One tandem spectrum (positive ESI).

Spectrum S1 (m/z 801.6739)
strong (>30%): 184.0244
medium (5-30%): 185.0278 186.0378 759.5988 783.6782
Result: Tentative composition C46H92N2O6P+. The selected precursor is its M+2 isotope peak. RT = 1366 s

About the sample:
MS platform: LTQ Velos ETD
Method: LC-MS/MS lipidomics positive mode
Run type: pooled QC
Data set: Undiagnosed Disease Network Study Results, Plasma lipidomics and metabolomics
